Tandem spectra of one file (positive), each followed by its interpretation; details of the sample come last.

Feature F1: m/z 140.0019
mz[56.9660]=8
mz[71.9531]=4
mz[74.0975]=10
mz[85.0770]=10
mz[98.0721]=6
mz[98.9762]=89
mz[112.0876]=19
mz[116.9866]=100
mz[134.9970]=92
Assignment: Likely inorganic or metal-containing ion. Retention 470 s.

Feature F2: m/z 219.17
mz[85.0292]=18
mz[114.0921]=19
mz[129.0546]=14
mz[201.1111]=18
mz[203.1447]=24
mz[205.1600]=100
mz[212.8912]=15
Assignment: Fragments with one fitting formula: 114.0921 C6H12NO+. No formula scored well. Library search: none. Retention 471 s.

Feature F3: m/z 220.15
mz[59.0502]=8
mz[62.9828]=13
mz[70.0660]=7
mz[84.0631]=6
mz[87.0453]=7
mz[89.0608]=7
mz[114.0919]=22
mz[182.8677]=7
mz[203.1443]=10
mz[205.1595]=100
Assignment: Fragments with one fitting formula: 114.0919 C6H12NO+, 70.0660 C4H8N+. No formula scored well. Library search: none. Retention 473 s.

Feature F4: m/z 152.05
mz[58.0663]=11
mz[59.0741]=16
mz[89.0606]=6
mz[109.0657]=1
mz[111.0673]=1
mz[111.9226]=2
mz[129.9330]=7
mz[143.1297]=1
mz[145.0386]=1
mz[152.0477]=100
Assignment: Fragments with one fitting formula: 89.0606 C4H9O2+. Commonly read as 89.0606 (polyethylene glycol unit), though other structures fit. No formula scored well. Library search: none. Retention 484 s.

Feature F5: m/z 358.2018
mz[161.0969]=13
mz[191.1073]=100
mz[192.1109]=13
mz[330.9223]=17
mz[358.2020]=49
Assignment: No formula scored well. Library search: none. Retention 486 s.

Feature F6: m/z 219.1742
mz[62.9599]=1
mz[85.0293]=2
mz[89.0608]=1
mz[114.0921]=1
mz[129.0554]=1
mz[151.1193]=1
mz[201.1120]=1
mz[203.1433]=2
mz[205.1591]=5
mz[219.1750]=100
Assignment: No formula scored well. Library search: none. Retention 493 s.

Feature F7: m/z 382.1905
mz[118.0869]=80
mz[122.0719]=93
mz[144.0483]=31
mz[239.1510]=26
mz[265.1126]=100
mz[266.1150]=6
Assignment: Fragments with one fitting formula: 122.0719 C6H8N3+, 118.0869 C5H12NO2+. No formula scored well. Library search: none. Retention 495 s.

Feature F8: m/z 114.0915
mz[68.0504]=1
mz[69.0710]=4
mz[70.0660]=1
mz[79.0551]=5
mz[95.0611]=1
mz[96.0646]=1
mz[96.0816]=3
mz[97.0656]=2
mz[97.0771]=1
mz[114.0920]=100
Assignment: Fragments with one fitting formula: 97.0656 C6H9O+, 96.0816 C6H10N+, 70.0660 C4H8N+. Commonly read as 70.0660 (proline immonium), though other structures fit. No formula scored well. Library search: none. Retention 498 s.

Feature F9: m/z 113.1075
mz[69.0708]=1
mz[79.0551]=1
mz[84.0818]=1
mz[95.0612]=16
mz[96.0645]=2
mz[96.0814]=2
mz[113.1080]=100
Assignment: Fragments with one fitting formula: 96.0814 C6H10N+, 69.0708 C5H9+. No formula scored well. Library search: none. Retention 498 s.

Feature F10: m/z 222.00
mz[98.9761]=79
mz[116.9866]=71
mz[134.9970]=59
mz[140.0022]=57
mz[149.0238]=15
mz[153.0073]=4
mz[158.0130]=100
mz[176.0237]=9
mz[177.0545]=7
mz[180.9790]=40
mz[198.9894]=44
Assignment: Likely metal adduct ion. Retention 501 s.

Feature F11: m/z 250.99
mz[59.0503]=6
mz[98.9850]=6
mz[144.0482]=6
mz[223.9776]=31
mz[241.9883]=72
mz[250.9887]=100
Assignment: Likely inorganic or metal-containing ion. Retention 504 s.

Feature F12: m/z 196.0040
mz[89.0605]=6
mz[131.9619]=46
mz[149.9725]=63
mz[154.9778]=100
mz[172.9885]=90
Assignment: Likely inorganic or metal-containing ion. Retention 516 s.

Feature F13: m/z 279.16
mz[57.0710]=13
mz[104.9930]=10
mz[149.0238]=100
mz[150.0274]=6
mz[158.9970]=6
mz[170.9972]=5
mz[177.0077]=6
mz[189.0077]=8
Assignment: No formula scored well. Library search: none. Retention 525 s.

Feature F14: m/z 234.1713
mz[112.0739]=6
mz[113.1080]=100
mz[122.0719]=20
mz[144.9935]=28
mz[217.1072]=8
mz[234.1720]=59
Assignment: Fragments with one fitting formula: 122.0719 C6H8N3+, 113.1080 C6H13N2+. No formula scored well. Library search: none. Retention 526 s.

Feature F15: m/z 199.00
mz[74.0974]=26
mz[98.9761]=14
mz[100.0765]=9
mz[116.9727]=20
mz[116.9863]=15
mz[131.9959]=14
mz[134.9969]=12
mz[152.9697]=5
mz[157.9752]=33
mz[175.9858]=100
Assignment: Likely metal adduct ion. Retention 543 s.

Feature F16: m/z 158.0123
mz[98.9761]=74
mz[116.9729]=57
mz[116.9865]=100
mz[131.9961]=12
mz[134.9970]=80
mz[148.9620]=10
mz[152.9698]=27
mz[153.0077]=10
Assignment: Likely inorganic or metal-containing ion. Retention 544 s.

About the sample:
Acquired on: Q Exactive
Preparation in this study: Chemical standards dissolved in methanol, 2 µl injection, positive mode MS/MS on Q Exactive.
Sample: method: positive mode MS/MS, Q Exactive, 2 µl injection; extract: methanol; material: chemical standards of root exudate compounds; run type: standard
Title: Library of exudate compounds
